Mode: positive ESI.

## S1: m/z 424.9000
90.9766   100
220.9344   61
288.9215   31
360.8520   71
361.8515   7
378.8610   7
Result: Reads as inorganic or metal-containing ion. Observed at 0.3 min.

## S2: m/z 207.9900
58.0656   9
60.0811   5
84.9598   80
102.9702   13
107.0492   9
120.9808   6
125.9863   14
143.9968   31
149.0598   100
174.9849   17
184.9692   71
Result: Reads as inorganic or metal-containing ion. Observed at 0.3 min.

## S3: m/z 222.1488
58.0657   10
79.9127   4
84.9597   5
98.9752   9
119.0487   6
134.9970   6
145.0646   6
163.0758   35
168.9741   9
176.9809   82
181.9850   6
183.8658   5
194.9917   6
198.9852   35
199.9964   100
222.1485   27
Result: Ion formula probably C13H20NO2+. A better scan would help confirm this. Much of the strong signal is not assigned to this ion. Observed at 0.3 min.

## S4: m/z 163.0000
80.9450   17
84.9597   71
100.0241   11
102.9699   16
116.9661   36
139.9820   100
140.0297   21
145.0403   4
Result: Reads as inorganic or metal-containing ion. Observed at 1.7 min.

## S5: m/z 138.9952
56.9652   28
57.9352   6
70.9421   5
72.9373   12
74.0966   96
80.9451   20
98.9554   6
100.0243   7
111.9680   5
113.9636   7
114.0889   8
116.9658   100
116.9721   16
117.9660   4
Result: Reads as inorganic or metal-containing ion. Observed at 2.1 min.

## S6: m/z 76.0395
54.7216   2
55.5198   2
56.0405   2
56.9653   13
58.0291   32 "C2H4NO+ loss of H2O"
63.8779   2
76.0395   100 "C2H6NO2+ (precursor)"
Result: C2H6NO2+; most likely C2H5NO2 as [M+H]+. No structure assigned. Observed at 3.8 min.
Candidates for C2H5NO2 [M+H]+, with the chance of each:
- 0.41 Glycine, NCC(=O)O
- 0.08 2-hydroxyacetamide, NC(=O)CO
- 0.07 Methyl carbamate, COC(N)=O
- 0.44 none of these

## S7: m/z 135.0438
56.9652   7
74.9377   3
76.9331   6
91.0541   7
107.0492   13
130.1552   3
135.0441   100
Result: Ion formula C8H7O2+; adduct and structure open. Observed at 3.8 min.

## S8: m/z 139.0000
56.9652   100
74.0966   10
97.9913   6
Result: Reads as inorganic or metal-containing ion. Observed at 4.2 min.

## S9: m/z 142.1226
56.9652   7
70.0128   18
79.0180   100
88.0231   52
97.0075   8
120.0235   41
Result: Ion formula probably C8H16NO+. The call may need more than this one scan. Much of the strong signal is not assigned to this ion. Observed at 4.3 min.

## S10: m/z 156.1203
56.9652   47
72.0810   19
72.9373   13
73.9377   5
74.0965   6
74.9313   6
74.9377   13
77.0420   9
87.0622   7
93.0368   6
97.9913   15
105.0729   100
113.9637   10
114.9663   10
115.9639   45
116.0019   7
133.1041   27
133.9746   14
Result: Unassigned. Observed at 4.7 min.

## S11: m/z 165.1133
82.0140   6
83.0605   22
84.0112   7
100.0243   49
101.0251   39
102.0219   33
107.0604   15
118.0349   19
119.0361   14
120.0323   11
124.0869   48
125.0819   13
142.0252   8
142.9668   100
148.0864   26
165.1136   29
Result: Ion formula probably C8H13N4+. A better scan would help confirm this. Much of the strong signal is not assigned to this ion. Observed at 4.9 min.

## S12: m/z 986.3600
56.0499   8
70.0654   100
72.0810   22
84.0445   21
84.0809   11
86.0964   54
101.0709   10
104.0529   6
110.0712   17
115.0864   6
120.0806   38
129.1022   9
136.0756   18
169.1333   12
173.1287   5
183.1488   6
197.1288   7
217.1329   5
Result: By mass alone: 120.0806 C8H10N+, 115.0864 C5H11N2O+, 101.0709 C4H9N2O+, 86.0964 C5H12N+, 84.0809 C5H10N+, 84.0445 C4H6NO+, 72.0810 C4H10N+, 70.0654 C4H8N+, 56.0499 C3H6N+. Commonly read as 120.0806 (phenylalanine immonium), 86.0964 (leucine or isoleucine immonium), 84.0445 (glutamate or glutamine fragment), though other structures fit. Observed at 5.5 min.

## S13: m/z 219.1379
85.0291   3 "C4H5O2+"
94.0939   4
121.1018   4 "C9H13+ loss of C5H6O2"
137.1069   4
155.9332   6
163.0746   19 "C10H11O2+ loss of C4H8"
205.1218   25 "C13H17O2+ loss of CH2"
219.1386   100 "C14H19O2+ (precursor)"
Result: Ion formula probably C14H19O2+. Observed at 6.1 min.

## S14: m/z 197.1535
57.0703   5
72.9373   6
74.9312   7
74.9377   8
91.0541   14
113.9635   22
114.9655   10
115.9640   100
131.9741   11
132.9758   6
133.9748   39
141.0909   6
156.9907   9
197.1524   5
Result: Ion formula probably C12H21O2+. Much of the strong signal is not assigned to this ion. Observed at 6.8 min.

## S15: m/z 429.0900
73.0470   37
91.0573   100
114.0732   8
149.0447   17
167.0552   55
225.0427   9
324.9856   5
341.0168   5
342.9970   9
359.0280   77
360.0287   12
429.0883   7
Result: Reads as siloxane background ion. Observed at 8.2 min.

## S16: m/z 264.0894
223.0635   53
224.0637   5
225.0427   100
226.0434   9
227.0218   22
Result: Reads as siloxane background ion. Observed at 8.3 min.

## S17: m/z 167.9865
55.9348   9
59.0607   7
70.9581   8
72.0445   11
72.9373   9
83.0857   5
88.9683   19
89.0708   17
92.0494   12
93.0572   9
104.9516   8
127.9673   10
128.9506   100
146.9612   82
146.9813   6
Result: Reads as inorganic or metal-containing ion. Observed at 8.6 min.

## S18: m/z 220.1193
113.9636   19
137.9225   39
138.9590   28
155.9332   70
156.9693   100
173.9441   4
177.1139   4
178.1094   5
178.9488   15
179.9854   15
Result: Ion formula probably C10H14N5O+. The call may need more than this one scan. Much of the strong signal is not assigned to this ion. Observed at 9.0 min.

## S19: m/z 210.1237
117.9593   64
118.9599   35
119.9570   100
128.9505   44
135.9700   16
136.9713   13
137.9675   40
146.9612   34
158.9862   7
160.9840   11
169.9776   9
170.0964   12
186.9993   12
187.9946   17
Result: Ion formula probably C10H16N3O2+. The call may need more than this one scan. Much of the strong signal is not assigned to this ion. Observed at 9.1 min.

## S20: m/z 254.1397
55.0547   12 "C4H7+"
57.0703   14 "C4H9+"
60.0447   19 "C2H6NO+"
69.0701   39 "C5H9+"
81.0703   8 "C6H9+"
83.0855   19 "C6H11+"
104.0925   8
195.1117   11
212.2373   49
233.0608   8
254.1393   100 "C13H20NO4+ (precursor)"
Result: Ion formula probably C13H20NO4+. The call may need more than this one scan. Observed at 9.2 min.

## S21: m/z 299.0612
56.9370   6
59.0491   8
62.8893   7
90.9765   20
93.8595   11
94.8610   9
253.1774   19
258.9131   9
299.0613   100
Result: [M+H]+ of C12H15N2O3PS; best candidate, uncertain: Quinalphos, CCOP(=S)(OCC)Oc1cnc2ccccc2n1. Observed at 9.4 min.

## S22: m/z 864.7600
57.0702   54 "C4H9+"
67.0544   13 "C5H7+"
69.0701   14 "C5H9+"
71.0857   57 "C5H11+"
81.0699   75 "C6H9+"
83.0857   33 "C6H11+"
85.1012   41 "C6H13+"
93.0701   8 "C7H9+"
95.0854   100 "C7H11+"
97.1012   28 "C7H13+"
109.1010   44 "C8H13+"
111.1174   8 "C8H15+"
119.9249   8
121.1010   10 "C9H13+"
123.1160   8 "C9H15+"
135.1160   9 "C10H15+"
551.5025   50 "C35H67O4+"
591.4999   31 "C37H67O5+"
Result: C53H102NO7+; most likely C53H98O7 as [M+NH4]+. No structure assigned. Observed at 9.7 min.

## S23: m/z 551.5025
55.0546   6 "C4H7+"
57.0703   100 "C4H9+"
67.0546   17 "C5H7+"
69.0700   24 "C5H9+"
71.0857   93 "C5H11+"
81.0700   50 "C6H9+"
83.0856   40 "C6H11+"
85.1012   49 "C6H13+"
95.0854   74 "C7H11+"
97.1010   25 "C7H13+"
109.1010   46 "C8H13+"
111.1171   10 "C8H15+"
123.1167   14 "C9H15+"
239.2373   6 "C16H31O+"
551.5036   55 "C35H67O4+ (precursor)"
Result: Ion formula probably C35H67O4+. Observed at 10.0 min.

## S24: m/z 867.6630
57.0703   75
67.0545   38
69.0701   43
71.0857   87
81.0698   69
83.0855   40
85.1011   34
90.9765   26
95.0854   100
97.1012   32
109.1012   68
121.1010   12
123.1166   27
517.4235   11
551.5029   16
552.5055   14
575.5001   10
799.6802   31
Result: By mass alone: 123.1166 C9H15+, 121.1010 C9H13+, 109.1012 C8H13+, 97.1012 C7H13+, 95.0854 C7H11+, 85.1011 C6H13+, 83.0855 C6H11+, 81.0698 C6H9+, 71.0857 C5H11+, 69.0701 C5H9+, 67.0545 C5H7+, 57.0703 C4H9+. Observed at 10.5 min.

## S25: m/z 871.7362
55.0546   21 "C4H7+"
57.0703   71 "C4H9+"
67.0545   52 "C5H7+"
69.0702   36 "C5H9+"
71.0857   56 "C5H11+"
79.0543   21 "C6H7+"
81.0700   100 "C6H9+"
83.0856   44 "C6H11+"
85.1012   41 "C6H13+"
93.0699   37 "C7H9+"
95.0854   96 "C7H11+"
97.1011   25 "C7H13+"
109.1011   50 "C8H13+"
121.1011   25 "C9H13+"
123.1169   22 "C9H15+"
135.1166   26 "C10H15+"
321.2393   82 "C18H34NaO3+"
575.5040   26
Result: Ion formula probably C53H100NaO7+. Observed at 11.5 min.

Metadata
MS platform: Q Exactive
Study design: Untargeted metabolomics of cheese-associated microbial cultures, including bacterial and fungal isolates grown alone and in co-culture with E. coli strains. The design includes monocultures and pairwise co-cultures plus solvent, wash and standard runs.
Method: C18 RP-UHPLC positive, Q Exactive
Run type: blank
Study: cheese cultures - Jan 2018
Keywords: cheese, bacteria, fungi, untargeted
